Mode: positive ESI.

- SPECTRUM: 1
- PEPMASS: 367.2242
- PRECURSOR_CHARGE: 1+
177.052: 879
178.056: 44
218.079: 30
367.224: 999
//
Ion formula probably C22H32NaO3+. Likely class: Prenol lipids. tR 440 s.
Peak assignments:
- 177.052 C8H10NaO3+
- 367.224 C22H32NaO3+ (precursor)
Structure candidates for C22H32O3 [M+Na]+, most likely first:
- Tricycloalternarene 4a, COC1CCC(=O)C2=C1OC1(C)CC=C(C(C)CCC=C(C)C)C1C2 (0.19)
- Tricycloalternarene 4b, COC1CCC2=C(CC3C(C(C)CCC=C(C)C)=CCC3(C)O2)C1=O (0.16)
- something else (0.65)

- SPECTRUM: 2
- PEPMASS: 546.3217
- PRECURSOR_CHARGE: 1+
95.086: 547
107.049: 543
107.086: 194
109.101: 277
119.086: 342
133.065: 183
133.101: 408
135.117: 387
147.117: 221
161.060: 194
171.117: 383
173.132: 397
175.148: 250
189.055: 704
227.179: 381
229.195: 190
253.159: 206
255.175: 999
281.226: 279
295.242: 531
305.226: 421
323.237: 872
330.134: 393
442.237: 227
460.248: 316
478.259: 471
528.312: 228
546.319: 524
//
Ion formula probably C34H44NO5+. tR 444 s.
Peak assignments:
- 95.086 C7H11+
- 107.049 C7H7O+
- 107.086 C8H11+
- 109.101 C8H13+
- 119.086 C9H11+
- 133.065 C9H9O+
- 133.101 C10H13+
- 135.117 C10H15+
- 147.117 C11H15+
- 161.060 C10H9O2+
- 171.117 C13H15+
- 173.132 C13H17+
- 175.148 C13H19+
- 189.055 C11H9O3+
- 227.179 C17H23+
- 229.195 C17H25+
- 253.159 C18H21O+
- 255.175 C18H23O+
- 281.226 C21H29+
- 295.242 C22H31+
- 305.226 C23H29+
- 323.237 C23H31O+
- 330.134 C18H20NO5+
- 442.237 C29H32NO3+
- 460.248 C29H34NO4+ loss of C5H10O
- 478.259 C29H36NO5+ loss of C5H8
- 528.312 C34H42NO4+ loss of H2O
- 546.319 C34H44NO5+ (precursor)

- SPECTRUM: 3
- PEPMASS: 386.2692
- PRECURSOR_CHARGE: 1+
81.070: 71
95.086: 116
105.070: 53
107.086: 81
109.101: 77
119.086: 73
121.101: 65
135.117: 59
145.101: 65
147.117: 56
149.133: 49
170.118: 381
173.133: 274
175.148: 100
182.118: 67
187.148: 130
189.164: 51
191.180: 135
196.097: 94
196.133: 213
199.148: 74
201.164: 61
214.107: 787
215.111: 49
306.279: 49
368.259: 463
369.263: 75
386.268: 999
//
Ion C24H36NO3+, likely [M+H]+ of C24H35NO3; structure open. tR 444 s.
Peak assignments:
- 81.070 C6H9+
- 95.086 C7H11+
- 105.070 C8H9+
- 107.086 C8H11+
- 109.101 C8H13+
- 119.086 C9H11+
- 121.101 C9H13+
- 135.117 C10H15+
- 145.101 C11H13+
- 147.117 C11H15+
- 149.133 C11H17+
- 170.118 C9H16NO2+
- 173.133 C13H17+
- 175.148 C13H19+
- 182.118 C10H16NO2+
- 187.148 C14H19+
- 189.164 C14H21+
- 191.180 C14H23+
- 196.097 C10H14NO3+
- 196.133 C11H18NO2+
- 199.148 C15H19+
- 201.164 C15H21+
- 368.259 C24H34NO2+ loss of H2O
- 386.268 C24H36NO3+ (precursor)

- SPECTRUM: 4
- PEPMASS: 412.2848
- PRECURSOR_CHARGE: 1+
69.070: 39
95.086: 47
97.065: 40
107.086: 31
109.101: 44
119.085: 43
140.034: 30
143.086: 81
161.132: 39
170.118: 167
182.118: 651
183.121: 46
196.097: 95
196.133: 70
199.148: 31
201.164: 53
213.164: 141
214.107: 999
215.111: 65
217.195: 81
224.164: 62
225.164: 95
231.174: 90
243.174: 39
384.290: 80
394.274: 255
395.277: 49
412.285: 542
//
The ion is C26H38NO3+. Likely class: Prenol lipids. tR 445 s.
Peak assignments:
- 95.086 C7H11+
- 97.065 C6H9O+
- 109.101 C8H13+
- 119.085 C9H11+
- 143.086 C11H11+
- 170.118 C9H16NO2+
- 182.118 C10H16NO2+
- 196.097 C10H14NO3+
- 196.133 C11H18NO2+
- 201.164 C15H21+
- 213.164 C16H21+
- 217.195 C16H25+
- 224.164 C13H22NO2+
- 225.164 C17H21+
- 231.174 C16H23O+
- 384.290 C25H38NO2+ loss of CO
- 394.274 C26H36NO2+ loss of H2O
- 412.285 C26H38NO3+ (precursor)

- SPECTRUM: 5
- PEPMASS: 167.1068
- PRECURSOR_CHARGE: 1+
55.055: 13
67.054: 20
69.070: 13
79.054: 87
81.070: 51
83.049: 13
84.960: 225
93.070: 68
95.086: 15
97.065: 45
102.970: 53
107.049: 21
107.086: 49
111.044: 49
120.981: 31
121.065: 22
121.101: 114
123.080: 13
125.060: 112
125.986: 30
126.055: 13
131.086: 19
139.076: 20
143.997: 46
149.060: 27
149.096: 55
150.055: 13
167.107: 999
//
Ion C10H15O2+, likely [M+H]+ of C10H14O2; structure open. tR 446 s.
Peak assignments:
- 55.055 C4H7+
- 67.054 C5H7+
- 69.070 C5H9+ loss of C5H6O2
- 79.054 C6H7+ loss of C4H8O2
- 81.070 C6H9+ loss of C4H6O2
- 83.049 C5H7O+ loss of C5H8O
- 93.070 C7H9+ loss of C3H6O2
- 95.086 C7H11+ loss of C3H4O2
- 97.065 C6H9O+ loss of C4H6O
- 107.049 C7H7O+ loss of C3H8O
- 107.086 C8H11+ loss of C2H4O2
- 111.044 C6H7O2+ loss of C4H8
- 121.065 C8H9O+ loss of C2H6O
- 121.101 C9H13+ loss of CH2O2
- 123.080 C8H11O+ loss of C2H4O
- 125.060 C7H9O2+ loss of C3H6
- 131.086 C10H11+ loss of 2 H2O
- 139.076 C8H11O2+ loss of C2H4
- 149.096 C10H13O+ loss of H2O
- 167.107 C10H15O2+ (precursor)
Structure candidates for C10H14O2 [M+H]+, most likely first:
- Perillic acid, C=C(C)C1CC=C(C(=O)O)CC1 (0.20)
- myrtenic acid, CC1(C)C2CC=C(C(=O)O)C1C2 (0.06)
- something else (0.74)

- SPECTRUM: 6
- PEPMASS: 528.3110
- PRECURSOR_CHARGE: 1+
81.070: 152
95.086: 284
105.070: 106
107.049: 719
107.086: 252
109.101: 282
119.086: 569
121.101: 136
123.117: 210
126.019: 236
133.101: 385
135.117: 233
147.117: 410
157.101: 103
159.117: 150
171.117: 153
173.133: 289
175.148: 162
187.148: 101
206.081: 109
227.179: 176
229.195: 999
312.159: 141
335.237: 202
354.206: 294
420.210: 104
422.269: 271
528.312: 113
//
Ion formula probably C34H42NO4+. tR 450 s.
Peak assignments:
- 81.070 C6H9+
- 95.086 C7H11+
- 105.070 C8H9+
- 107.049 C7H7O+
- 107.086 C8H11+
- 109.101 C8H13+
- 119.086 C9H11+
- 121.101 C9H13+
- 123.117 C9H15+
- 126.019 C5H4NO3+
- 133.101 C10H13+
- 135.117 C10H15+
- 147.117 C11H15+
- 157.101 C12H13+
- 159.117 C12H15+
- 171.117 C13H15+
- 173.133 C13H17+
- 175.148 C13H19+
- 187.148 C14H19+
- 206.081 C11H12NO3+
- 227.179 C17H23+
- 229.195 C17H25+
- 312.159 C19H22NO3+
- 335.237 C24H31O+
- 354.206 C22H28NO3+
- 422.269 C27H36NO3+
- 528.312 C34H42NO4+ (precursor)
Structure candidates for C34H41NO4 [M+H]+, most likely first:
- C=CC(C)=CC1(C)C=C(C)C2C3CC(C)CC(C)C3C3Oc4ccc(cc4)CC4C(=O)NC(=O)C4C(=O)C1C32 (0.15)
- C=CC(C)=CC1(C)C=C(C)C2C3CC(C)CC(C)C3C3Oc4ccc(cc4)CC4(O)C=C(C(=O)N4)C(=O)C1C32 (0.10)
- Phomapyrrolidone B, CC1=CC2(C)C(=C(C)C3C4CC(C)CC(C)C4C4Oc5ccc(cc5)CC5C(O)=NC(=O)C5C(=O)C2C43)C1C (0.08)
- CC1=CC2(C)C(=C(C)C3C4CC(C)CC(C)C4C4Oc5ccc(cc5)CC5(O)C=C(C(=O)C2C43)C(O)=N5)C1C (0.03)
- something else (0.64)

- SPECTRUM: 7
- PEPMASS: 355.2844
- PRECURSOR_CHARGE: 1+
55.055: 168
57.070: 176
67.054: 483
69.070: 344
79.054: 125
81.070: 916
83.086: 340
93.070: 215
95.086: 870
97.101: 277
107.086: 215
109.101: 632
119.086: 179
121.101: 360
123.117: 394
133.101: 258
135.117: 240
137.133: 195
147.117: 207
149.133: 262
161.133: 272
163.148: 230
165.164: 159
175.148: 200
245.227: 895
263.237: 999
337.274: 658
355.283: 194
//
Ion C21H39O4+, likely [M+H]+ of C21H38O4; structure open. tR 451 s.
Peak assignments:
- 55.055 C4H7+
- 57.070 C4H9+
- 67.054 C5H7+
- 69.070 C5H9+
- 79.054 C6H7+
- 81.070 C6H9+
- 83.086 C6H11+
- 93.070 C7H9+
- 95.086 C7H11+
- 97.101 C7H13+
- 107.086 C8H11+
- 109.101 C8H13+
- 119.086 C9H11+
- 121.101 C9H13+
- 123.117 C9H15+
- 133.101 C10H13+
- 135.117 C10H15+
- 137.133 C10H17+
- 147.117 C11H15+
- 149.133 C11H17+
- 161.133 C12H17+
- 163.148 C12H19+
- 165.164 C12H21+
- 175.148 C13H19+
- 245.227 C18H29+
- 263.237 C18H31O+ loss of C3H8O3
- 337.274 C21H37O3+ loss of H2O
- 355.283 C21H39O4+ (precursor)

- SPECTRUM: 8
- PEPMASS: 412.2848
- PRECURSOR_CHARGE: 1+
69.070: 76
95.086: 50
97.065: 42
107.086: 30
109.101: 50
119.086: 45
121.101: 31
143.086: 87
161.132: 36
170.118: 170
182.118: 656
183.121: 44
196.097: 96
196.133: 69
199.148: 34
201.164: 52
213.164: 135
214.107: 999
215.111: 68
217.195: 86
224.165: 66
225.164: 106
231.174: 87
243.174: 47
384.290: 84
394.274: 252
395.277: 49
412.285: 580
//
The ion is C26H38NO3+. Likely class: Prenol lipids. tR 456 s.
Peak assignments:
- 69.070 C5H9+
- 95.086 C7H11+
- 97.065 C6H9O+
- 109.101 C8H13+
- 119.086 C9H11+
- 143.086 C11H11+
- 170.118 C9H16NO2+
- 182.118 C10H16NO2+
- 196.097 C10H14NO3+
- 196.133 C11H18NO2+
- 201.164 C15H21+
- 213.164 C16H21+
- 217.195 C16H25+
- 224.165 C13H22NO2+
- 225.164 C17H21+
- 231.174 C16H23O+
- 243.174 C17H23O+
- 384.290 C25H38NO2+ loss of CO
- 394.274 C26H36NO2+ loss of H2O
- 412.285 C26H38NO3+ (precursor)

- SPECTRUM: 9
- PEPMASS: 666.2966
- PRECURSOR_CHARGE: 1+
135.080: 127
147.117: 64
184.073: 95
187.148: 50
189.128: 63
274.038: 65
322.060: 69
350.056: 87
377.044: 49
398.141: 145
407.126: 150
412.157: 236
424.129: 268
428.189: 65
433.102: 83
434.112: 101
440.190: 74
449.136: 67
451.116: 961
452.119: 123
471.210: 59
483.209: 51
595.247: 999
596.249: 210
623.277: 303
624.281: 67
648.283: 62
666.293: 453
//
Small ions: 147.117 C11H15+, 135.080 C9H11O+. tR 457 s.

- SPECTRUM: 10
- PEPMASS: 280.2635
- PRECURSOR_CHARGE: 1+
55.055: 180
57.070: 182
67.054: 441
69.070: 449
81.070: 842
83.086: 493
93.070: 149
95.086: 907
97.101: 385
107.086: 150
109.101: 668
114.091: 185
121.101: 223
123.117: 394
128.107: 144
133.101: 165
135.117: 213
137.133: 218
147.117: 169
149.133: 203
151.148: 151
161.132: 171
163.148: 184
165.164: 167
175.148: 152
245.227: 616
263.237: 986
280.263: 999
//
A weak lead: FA 18:2 amide, C18H33NO, [M+H]+. tR 457 s.
Peak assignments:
- 55.055 C4H7+
- 57.070 C4H9+
- 67.054 C5H7+
- 69.070 C5H9+
- 81.070 C6H9+
- 83.086 C6H11+
- 93.070 C7H9+
- 95.086 C7H11+
- 97.101 C7H13+
- 107.086 C8H11+
- 109.101 C8H13+
- 114.091 C6H12NO+
- 121.101 C9H13+
- 123.117 C9H15+
- 128.107 C7H14NO+
- 133.101 C10H13+
- 135.117 C10H15+
- 137.133 C10H17+
- 147.117 C11H15+
- 149.133 C11H17+
- 151.148 C11H19+
- 163.148 C12H19+
- 165.164 C12H21+
- 245.227 C18H29+ loss of H2O + NH3
- 263.237 C18H31O+ loss of NH3
- 280.263 C18H34NO+ (precursor)

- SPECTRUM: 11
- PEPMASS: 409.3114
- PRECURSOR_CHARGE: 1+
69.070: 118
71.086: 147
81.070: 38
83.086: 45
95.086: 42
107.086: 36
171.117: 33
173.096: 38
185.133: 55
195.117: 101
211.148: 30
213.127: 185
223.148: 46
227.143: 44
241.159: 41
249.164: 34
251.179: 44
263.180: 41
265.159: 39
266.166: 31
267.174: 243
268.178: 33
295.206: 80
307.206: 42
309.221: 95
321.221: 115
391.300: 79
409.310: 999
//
Ion formula probably C28H41O2+. A better scan would help confirm this. tR 458 s.
Peak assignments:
- 69.070 C5H9+
- 71.086 C5H11+
- 81.070 C6H9+
- 83.086 C6H11+
- 95.086 C7H11+
- 107.086 C8H11+
- 171.117 C13H15+
- 173.096 C12H13O+
- 185.133 C14H17+
- 195.117 C15H15+
- 211.148 C16H19+
- 213.127 C15H17O+
- 223.148 C17H19+
- 227.143 C16H19O+
- 241.159 C17H21O+
- 249.164 C19H21+
- 251.179 C19H23+
- 263.180 C20H23+
- 265.159 C19H21O+
- 266.166 C19H22O+•
- 267.174 C19H23O+
- 295.206 C21H27O+
- 307.206 C22H27O+
- 309.221 C22H29O+
- 321.221 C23H29O+ loss of C5H12O
- 391.300 C28H39O+ loss of H2O
- 409.310 C28H41O2+ (precursor)

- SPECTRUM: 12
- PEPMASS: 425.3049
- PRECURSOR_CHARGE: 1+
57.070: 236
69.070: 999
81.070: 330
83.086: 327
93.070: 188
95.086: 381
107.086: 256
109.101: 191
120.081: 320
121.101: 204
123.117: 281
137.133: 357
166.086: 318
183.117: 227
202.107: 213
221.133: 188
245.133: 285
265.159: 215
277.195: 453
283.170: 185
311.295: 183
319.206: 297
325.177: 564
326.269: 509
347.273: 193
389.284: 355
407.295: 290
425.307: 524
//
Neutral losses: H2O to 407.295, 2 H2O to 389.284. Small ions: 137.133 C10H17+, 123.117 C9H15+, 121.101 C9H13+, 120.081 C8H10N+, 109.101 C8H13+, 107.086 C8H11+, 95.086 C7H11+, 93.070 C7H9+, 83.086 C6H11+, 81.070 C6H9+, 69.070 C5H9+, 57.070 C4H9+. tR 459 s.

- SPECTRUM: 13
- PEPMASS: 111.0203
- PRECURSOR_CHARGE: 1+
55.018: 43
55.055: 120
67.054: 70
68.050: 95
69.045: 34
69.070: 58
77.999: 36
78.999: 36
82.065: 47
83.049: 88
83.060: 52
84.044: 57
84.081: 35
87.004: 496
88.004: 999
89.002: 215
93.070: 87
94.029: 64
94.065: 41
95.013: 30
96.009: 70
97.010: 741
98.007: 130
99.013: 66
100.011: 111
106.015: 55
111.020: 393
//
No confident match or formula. tR 459 s.

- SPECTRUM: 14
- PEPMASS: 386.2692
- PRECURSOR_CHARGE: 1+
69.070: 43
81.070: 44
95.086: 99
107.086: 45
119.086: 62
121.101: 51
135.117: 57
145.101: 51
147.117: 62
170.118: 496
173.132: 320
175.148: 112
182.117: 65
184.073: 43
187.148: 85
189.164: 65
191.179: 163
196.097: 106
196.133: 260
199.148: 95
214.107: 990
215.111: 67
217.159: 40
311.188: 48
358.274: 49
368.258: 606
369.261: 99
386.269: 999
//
Ion C24H36NO3+, likely [M+H]+ of C24H35NO3; structure open. tR 466 s.
Peak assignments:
- 69.070 C5H9+
- 81.070 C6H9+
- 95.086 C7H11+
- 107.086 C8H11+
- 119.086 C9H11+
- 121.101 C9H13+
- 135.117 C10H15+
- 145.101 C11H13+
- 147.117 C11H15+
- 170.118 C9H16NO2+
- 173.132 C13H17+
- 175.148 C13H19+
- 182.117 C10H16NO2+
- 187.148 C14H19+
- 189.164 C14H21+
- 191.179 C14H23+
- 196.097 C10H14NO3+
- 196.133 C11H18NO2+
- 199.148 C15H19+
- 217.159 C15H21O+
- 358.274 C23H36NO2+ loss of CO
- 368.258 C24H34NO2+ loss of H2O
- 386.269 C24H36NO3+ (precursor)

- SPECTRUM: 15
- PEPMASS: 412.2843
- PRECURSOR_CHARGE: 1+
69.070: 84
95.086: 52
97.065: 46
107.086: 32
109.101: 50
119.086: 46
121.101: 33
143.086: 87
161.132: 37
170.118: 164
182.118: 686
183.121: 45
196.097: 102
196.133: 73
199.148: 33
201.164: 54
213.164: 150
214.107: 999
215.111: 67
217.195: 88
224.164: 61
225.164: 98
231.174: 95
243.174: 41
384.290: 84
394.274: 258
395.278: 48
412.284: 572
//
The ion is C26H38NO3+. Likely class: Prenol lipids. tR 467 s.
Peak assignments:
- 69.070 C5H9+
- 95.086 C7H11+
- 97.065 C6H9O+
- 109.101 C8H13+
- 119.086 C9H11+
- 143.086 C11H11+
- 170.118 C9H16NO2+
- 182.118 C10H16NO2+
- 196.097 C10H14NO3+
- 196.133 C11H18NO2+
- 201.164 C15H21+
- 213.164 C16H21+
- 217.195 C16H25+
- 224.164 C13H22NO2+
- 225.164 C17H21+
- 231.174 C16H23O+
- 243.174 C17H23O+
- 384.290 C25H38NO2+ loss of CO
- 394.274 C26H36NO2+ loss of H2O
- 412.284 C26H38NO3+ (precursor)

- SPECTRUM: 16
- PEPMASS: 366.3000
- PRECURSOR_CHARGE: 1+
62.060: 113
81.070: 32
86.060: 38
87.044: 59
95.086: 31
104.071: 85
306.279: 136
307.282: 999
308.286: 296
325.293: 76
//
Ion C22H40NO3+, likely [M+H]+ of C22H39NO3; structure open. Some main peaks are unassigned, so the spectrum may be mixed. tR 469 s.

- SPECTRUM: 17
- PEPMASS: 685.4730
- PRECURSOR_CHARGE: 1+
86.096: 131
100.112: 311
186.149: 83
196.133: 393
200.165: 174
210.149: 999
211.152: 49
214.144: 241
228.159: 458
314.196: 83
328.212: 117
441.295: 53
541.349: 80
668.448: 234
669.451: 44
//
Ion C35H65N4O9+, likely [M+NH4]+ of C35H61N3O9; structure open. Likely class: Peptidomimetics. tR 470 s.
Peak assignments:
- 86.096 C5H12N+
- 100.112 C6H14N+
- 186.149 C10H20NO2+
- 196.133 C11H18NO2+
- 200.165 C11H22NO2+
- 210.149 C12H20NO2+
- 214.144 C11H20NO3+
- 228.159 C12H22NO3+
- 314.196 C16H28NO5+
- 328.212 C17H30NO5+
- 441.295 C23H41N2O6+
- 541.349 C28H49N2O8+
- 668.448 C35H62N3O9+ loss of NH3
Structure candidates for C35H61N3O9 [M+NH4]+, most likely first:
- Enniatin A1, CCC(C)C1C(=O)OC(C(C)C)C(=O)N(C)C(C(C)CC)C(=O)OC(C(C)C)C(=O)N(C)C(C(C)C)C(=O)OC(C(C)C)C(=O)N1C (0.10)
- CCC(C)C1C(=O)OC(C(C)C)C(=O)N(C)C(CC(C)C)C(=O)OC(C(C)C)C(=O)N(C)C(C(C)C)C(=O)OC(C(C)C)C(=O)N1C (0.03)
- something else (0.87)

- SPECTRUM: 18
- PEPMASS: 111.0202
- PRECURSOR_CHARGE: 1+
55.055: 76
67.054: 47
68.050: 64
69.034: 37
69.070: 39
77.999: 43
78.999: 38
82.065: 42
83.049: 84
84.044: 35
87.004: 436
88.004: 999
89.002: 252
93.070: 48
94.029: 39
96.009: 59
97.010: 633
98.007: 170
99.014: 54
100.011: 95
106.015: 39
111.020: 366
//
No annotation. tR 471 s.

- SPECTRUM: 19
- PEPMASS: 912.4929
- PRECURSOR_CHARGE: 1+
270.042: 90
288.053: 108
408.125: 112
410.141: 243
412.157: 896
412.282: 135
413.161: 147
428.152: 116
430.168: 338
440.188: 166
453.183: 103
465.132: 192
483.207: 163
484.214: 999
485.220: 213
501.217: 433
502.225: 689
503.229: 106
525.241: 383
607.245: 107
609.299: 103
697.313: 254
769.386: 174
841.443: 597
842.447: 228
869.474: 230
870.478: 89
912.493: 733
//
Not annotated. tR 471 s.

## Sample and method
Acquired on: Q Exactive
Method: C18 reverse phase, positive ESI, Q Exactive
Run type: pooled QC
Title: Chemical and Genetic Fungal Diversity
Repository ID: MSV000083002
